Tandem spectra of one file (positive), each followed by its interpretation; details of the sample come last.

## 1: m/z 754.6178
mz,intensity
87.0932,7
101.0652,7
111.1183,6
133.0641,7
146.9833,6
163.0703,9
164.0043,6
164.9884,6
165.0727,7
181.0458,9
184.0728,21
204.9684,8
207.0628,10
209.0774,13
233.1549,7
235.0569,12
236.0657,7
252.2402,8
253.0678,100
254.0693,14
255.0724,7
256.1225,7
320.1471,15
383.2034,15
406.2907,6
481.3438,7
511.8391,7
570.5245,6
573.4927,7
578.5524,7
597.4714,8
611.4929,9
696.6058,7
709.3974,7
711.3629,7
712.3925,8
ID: Ion formula probably C44H84NO8+. It comes off at 693 s.
Peak formulas, by exact mass: m/z 133.0641 C9H9O+ | m/z 207.0628 C11H11O4+ | m/z 233.1549 C15H21O2+ | m/z 253.0678 C12H13O6+ | m/z 320.1471 C17H22NO5+ | m/z 383.2034 C20H31O7+ | m/z 578.5524 C37H72NO3+ | m/z 597.4714 C35H65O7+ | m/z 696.6058 C42H82NO6+ loss of C2H2O2

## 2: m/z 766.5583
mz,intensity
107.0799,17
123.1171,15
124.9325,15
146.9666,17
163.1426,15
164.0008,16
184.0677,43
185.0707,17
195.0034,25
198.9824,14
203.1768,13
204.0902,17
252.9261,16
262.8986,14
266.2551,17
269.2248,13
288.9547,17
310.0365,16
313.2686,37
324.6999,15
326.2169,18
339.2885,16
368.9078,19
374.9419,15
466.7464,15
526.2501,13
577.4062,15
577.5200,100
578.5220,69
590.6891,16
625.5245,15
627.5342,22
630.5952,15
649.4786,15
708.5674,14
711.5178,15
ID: Ion formula probably C40H81NO10P+. Class: Glycerophospholipids. It comes off at 798 s.
Peak formulas, by exact mass: m/z 123.1171 C9H15+ | m/z 195.0034 C5H8O6P+ | m/z 269.2248 C20H29+ | m/z 326.2169 C14H32NO7+ | m/z 339.2885 C21H39O3+ | m/z 577.5200 C37H69O4+ | m/z 578.5220 C33H73NO4P+ | m/z 649.4786 C35H70O8P+ | m/z 711.5178 C37H76O10P+ loss of C3H5N

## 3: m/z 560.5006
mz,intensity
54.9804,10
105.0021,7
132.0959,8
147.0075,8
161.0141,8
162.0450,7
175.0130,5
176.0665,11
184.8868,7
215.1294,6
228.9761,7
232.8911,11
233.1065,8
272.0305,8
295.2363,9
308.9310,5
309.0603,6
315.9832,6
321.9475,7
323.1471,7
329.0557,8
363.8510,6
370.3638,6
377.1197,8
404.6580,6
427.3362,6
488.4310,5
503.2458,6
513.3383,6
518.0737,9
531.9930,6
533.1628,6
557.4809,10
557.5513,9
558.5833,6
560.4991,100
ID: Composition C34H67NNaO3+; not identified further. This ion alone may not settle the call. It comes off at 752 s.

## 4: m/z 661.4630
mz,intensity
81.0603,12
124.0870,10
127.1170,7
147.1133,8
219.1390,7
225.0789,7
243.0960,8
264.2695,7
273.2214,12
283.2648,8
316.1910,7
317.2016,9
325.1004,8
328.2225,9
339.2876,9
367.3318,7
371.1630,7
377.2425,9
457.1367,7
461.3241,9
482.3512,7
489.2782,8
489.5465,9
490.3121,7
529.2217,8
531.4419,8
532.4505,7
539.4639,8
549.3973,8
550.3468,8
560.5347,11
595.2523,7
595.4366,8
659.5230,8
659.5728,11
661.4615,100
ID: Ion formula probably C37H66NaO8+. This ion alone may not settle the call. It comes off at 679 s.

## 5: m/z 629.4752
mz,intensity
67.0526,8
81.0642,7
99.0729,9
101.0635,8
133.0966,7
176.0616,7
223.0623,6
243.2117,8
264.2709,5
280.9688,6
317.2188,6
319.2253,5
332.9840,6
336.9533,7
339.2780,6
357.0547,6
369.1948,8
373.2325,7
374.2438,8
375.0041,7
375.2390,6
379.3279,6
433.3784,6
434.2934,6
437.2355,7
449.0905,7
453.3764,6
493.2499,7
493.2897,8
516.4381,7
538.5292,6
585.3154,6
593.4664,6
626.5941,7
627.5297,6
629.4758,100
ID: Ion formula probably C37H66NaO6+. This ion alone may not settle the call. It comes off at 672 s.

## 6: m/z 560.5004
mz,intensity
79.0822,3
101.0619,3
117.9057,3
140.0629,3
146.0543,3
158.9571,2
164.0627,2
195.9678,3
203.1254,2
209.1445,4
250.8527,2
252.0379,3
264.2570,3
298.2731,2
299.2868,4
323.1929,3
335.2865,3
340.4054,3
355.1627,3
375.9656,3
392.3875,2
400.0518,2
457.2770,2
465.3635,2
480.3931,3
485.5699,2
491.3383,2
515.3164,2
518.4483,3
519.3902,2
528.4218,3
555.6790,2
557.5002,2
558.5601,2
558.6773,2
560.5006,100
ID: Composition C34H67NNaO3+; not identified further. This ion alone may not settle the call. It comes off at 756 s.

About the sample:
Organism listed for the study: Homo sapiens
Mass spectrometer: maXis
Preparation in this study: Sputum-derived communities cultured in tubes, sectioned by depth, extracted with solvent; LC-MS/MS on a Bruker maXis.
Sample metadata: material: sputum culture section
Title: 3D WinCF Tubes
